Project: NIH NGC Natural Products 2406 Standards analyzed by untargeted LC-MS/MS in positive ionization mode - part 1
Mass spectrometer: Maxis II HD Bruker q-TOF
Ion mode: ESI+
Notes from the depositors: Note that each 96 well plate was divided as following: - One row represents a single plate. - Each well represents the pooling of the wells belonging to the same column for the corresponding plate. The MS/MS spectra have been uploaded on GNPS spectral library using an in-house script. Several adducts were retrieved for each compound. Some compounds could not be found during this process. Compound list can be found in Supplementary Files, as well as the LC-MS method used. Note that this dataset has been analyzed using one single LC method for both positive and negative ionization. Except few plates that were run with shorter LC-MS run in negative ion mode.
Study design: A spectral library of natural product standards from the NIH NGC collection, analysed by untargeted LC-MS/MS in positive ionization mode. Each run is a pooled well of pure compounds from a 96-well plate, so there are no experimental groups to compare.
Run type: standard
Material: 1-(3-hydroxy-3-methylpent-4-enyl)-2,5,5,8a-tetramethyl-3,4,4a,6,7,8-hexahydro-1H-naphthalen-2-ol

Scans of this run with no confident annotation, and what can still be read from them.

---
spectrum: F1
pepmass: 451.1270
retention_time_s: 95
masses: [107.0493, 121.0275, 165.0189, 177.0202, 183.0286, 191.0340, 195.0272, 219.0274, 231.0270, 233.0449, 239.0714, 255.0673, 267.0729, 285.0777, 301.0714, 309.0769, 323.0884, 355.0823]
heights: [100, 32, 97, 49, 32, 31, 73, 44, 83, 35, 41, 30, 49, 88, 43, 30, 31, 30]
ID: [M+H]+ of C21H22O11; probably O=C1c2c(cc(O)c(C3OC(CO)C(O)C(O)C3O)c2O)OC(c2ccc(O)cc2)C1O or a near isomer. Likely class: Flavonoids. Estimated probability 0.86.
Possible structures for C21H22O11 [M+H]+ (probability): O=C1c2c(cc(O)c(C3OC(CO)C(O)C(O)C3O)c2O)OC(c2ccc(O)cc2)C1O: 20%; none of these: 80%

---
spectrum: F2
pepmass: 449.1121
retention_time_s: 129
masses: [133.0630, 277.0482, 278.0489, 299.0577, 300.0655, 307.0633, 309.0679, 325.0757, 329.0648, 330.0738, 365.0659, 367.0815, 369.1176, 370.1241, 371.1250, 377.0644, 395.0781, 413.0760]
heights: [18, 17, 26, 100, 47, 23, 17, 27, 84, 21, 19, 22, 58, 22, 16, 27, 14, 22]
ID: Best ion formula, uncertain: C21H21O11+. Estimated probability 0.85.

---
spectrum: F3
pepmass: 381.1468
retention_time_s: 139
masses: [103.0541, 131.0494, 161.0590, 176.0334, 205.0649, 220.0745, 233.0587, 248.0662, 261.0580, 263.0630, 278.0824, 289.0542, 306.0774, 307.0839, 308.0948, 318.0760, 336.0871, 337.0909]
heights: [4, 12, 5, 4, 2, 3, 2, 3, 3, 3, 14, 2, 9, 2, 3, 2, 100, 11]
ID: [M+H]+ of C21H20N2O5; best candidate, uncertain: CN(C)CCc1cc2c(cc1C=C1N=C(O)c3c1ccc1c3OCO1)OCO2. Likely class: Isoindoles and derivatives. Estimated probability 0.53.
Possible structures for C21H20N2O5 [M+H]+ (probability): CN(C)CCc1cc2c(cc1C=C1N=C(O)c3c1ccc1c3OCO1)OCO2: 53%; none of these: 47%

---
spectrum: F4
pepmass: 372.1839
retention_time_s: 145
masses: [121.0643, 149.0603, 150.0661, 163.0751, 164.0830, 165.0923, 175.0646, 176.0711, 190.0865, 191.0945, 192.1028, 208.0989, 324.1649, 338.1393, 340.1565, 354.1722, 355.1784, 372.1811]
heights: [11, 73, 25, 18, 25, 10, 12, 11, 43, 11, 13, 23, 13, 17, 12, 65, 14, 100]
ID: [M+H]+ of C21H25NO5; best candidate, uncertain: Corynoxidine, COc1cc2c(cc1OC)C1Cc3ccc(OC)c(OC)c3C[N+]1([O-])CC2. Likely class: Protoberberine alkaloids and derivatives. Estimated probability 0.67.
Possible structures for C21H25NO5 [M+H]+ (probability): Corynoxidine, COc1cc2c(cc1OC)C1Cc3ccc(OC)c(OC)c3C[N+]1([O-])CC2: 67%; Xylopinine N-oxide, COc1cc2c(cc1OC)C[N+]1([O-])CCc3cc(OC)c(OC)cc3C1C2: 4%; none of these: 29%

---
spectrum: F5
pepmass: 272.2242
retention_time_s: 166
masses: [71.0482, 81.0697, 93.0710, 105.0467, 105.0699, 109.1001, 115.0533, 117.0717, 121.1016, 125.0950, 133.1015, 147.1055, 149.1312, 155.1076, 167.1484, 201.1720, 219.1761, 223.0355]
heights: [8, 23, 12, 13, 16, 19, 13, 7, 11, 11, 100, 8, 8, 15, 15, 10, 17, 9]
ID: Best ion formula, uncertain: C15H30NO3+. Estimated probability 0.80.

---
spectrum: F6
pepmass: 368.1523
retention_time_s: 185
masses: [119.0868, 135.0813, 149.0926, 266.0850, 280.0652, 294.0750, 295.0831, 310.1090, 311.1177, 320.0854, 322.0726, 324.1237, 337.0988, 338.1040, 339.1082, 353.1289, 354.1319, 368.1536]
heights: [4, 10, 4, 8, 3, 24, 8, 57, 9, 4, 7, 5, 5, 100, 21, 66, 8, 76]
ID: Tentatively Oxypalmatine, COc1cc2c(cc1OC)-c1cc3ccc(OC)c(OC)c3c(=O)n1CC2 or a related isomer (C21H21NO5, [M+H]+). Estimated probability 0.56.
Possible structures (probability): Oxypalmatine, COc1cc2c(cc1OC)-c1cc3ccc(OC)c(OC)c3c(=O)n1CC2 as [M+H]+: 44%; COc1cc2c(cc1O)CC[n+]1cc3c(OC)c(OC)ccc3c(OC)c1-2 as [M]+: 3%; none of these: 53%

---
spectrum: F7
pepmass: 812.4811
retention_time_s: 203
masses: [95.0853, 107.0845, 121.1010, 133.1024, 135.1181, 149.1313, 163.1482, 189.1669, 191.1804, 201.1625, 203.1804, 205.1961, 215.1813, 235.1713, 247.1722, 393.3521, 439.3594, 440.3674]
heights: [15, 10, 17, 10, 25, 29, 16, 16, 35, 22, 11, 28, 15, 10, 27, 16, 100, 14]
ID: Tentatively CC1(C)CCC2(C(=O)O)CCC3(C)C(=CCC4C5(C)CCC(OC6OC(CO)C(O)C(O)C6OC6OC(C(=O)O)C(O)C(O)C6O)C(C)(C)C5CCC43C)C2C1 or a related isomer (C42H66O14, [M+NH4]+). Likely class: Prenol lipids. Estimated probability 0.52.
Possible structures for C42H66O14 [M+NH4]+ (probability): Calendulaglycoside E, CC1(C)CCC2(C(=O)O)CCC3(C)C(=CCC4C5(C)CCC(OC6OC(C(=O)O)C(OC7OC(CO)C(O)C(O)C7O)C(O)C6O)C(C)(C)C5CCC43C)C2C1: 7%; CC1(C)CCC2(C(=O)O)CCC3(C)C(=CCC4C5(C)CCC(OC6OC(CO)C(O)C(O)C6OC6OC(C(=O)O)C(O)C(O)C6O)C(C)(C)C5CCC43C)C2C1: 4%; none of these: 89%

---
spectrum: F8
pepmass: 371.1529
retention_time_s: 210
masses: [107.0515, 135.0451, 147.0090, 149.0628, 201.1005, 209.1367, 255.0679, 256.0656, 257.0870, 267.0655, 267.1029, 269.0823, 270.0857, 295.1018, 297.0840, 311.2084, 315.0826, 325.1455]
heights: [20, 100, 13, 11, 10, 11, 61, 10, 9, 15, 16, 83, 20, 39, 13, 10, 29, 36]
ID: Tentatively COc1cc(C2CC(=O)c3c(O)cc(O)cc3O2)cc(CC=C(C)C)c1O or a related isomer (C21H22O6, [M+H]+). This scan alone may not settle the call. Estimated probability 0.69.
Possible structures for C21H22O6 [M+H]+ (probability): COc1cc(C2CC(=O)c3c(O)cc(O)cc3O2)cc(CC=C(C)C)c1O: 31%; SBMET, COc1c(O)cc(C2CC(=O)c3c(O)cc(O)cc3O2)cc1CC=C(C)C: 13%; none of these: 56%

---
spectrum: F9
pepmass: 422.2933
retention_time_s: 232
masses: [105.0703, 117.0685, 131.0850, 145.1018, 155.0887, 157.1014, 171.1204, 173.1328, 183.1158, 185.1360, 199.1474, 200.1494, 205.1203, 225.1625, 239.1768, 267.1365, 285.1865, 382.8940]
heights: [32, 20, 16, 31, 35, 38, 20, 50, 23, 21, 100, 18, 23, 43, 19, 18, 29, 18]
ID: Tentatively lovastatin, CCC(C)C(=O)OC1CC(C)C=C2C=CC(C)C(CCC3CC(O)CC(=O)O3)C21 or a related isomer (C24H36O5, [M+NH4]+). Estimated probability 0.62.
Possible structures for C24H36O5 [M+NH4]+ (probability): CC(C)CC(=O)OC1CC(C)C=C2C=CC(C)C(CCC3CC(O)CC(=O)O3)C21: 19%; CCCCC(=O)OC1CC(C)C=C2C=CC(C)C(CCC3CC(O)CC(=O)O3)C21: 18%; lovastatin, CCC(C)C(=O)OC1CC(C)C=C2C=CC(C)C(CCC3CC(O)CC(=O)O3)C21: 15%; CC1C=C2C=CC(C)C(CCC3CC(O)CC(=O)O3)C2C(OC(=O)C(C)(C)C)C1: 10%; none of these: 38%

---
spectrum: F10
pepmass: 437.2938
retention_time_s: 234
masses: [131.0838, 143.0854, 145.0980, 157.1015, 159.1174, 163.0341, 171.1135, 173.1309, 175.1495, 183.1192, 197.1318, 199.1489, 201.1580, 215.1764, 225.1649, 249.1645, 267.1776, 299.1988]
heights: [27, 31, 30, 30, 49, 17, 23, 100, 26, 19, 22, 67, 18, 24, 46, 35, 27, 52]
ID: [M+H]+ of C25H40O6; best candidate, uncertain: Simvastatin acid, CCC(C)(C)C(=O)OC1CC(C)C=C2C=CC(C)C(CCC(O)CC(O)CC(=O)O)C21. Estimated probability 0.58.
Possible structures for C25H40O6 [M+H]+ (probability): Simvastatin acid, CCC(C)(C)C(=O)OC1CC(C)C=C2C=CC(C)C(CCC(O)CC(O)CC(=O)O)C21: 58%; CCC(C)C(=O)OC1CC(C)C=C2C=CC(C)C(CCC(O)CC(O)CC(=O)OC)C21: 7%; CCC(C)(C)C(=O)OC1(CCC(O)CC(O)CC(=O)O)C(C)C=CC2=CC(C)CCC21: 5%; none of these: 30%

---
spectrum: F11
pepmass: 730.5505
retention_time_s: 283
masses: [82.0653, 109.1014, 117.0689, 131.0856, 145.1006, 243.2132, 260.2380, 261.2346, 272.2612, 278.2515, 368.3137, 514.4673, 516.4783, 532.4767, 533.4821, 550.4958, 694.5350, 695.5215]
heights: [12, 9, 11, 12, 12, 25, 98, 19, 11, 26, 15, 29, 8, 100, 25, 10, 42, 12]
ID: Likely the lipid HexCer 34:2;O4 (C40H75NO10, [M+H]+). Estimated probability 0.80.

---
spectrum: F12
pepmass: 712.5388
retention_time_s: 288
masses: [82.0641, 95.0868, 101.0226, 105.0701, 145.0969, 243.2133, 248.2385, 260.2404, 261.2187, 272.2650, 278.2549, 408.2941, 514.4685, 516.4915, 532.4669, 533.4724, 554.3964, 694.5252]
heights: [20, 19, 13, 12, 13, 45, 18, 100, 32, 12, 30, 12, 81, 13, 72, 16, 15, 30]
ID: Best ion formula, uncertain: C40H74NO9+. Estimated probability 0.76.

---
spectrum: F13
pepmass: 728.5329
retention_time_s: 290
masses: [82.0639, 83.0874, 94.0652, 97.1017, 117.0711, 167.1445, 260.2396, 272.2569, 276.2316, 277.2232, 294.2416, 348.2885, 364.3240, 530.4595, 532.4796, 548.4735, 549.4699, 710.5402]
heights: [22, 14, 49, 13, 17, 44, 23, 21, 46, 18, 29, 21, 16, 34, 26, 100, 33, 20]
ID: A weak lead: HexCer 34:3;O4, C40H73NO10, [M+H]+. Estimated probability 0.56.

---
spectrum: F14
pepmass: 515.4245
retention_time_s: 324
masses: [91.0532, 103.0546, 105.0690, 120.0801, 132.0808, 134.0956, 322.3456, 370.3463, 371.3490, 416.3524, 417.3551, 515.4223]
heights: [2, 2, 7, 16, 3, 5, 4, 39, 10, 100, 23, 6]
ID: Best ion formula, uncertain: C32H55N2O3+. Estimated probability 0.69.
Possible structures for C32H54N2O3 [M+H]+ (probability): CCCCCCCCC=CCCCCCCCCN(C(=O)C(N)C(C)C)C(Cc1ccccc1)C(=O)O (in silico): 6%; CCCCCCCCC=CCCCCCCCCNC(Cc1ccccc1)C(=O)NC(C(=O)O)C(C)C (in silico): 4%; none of these: 90%
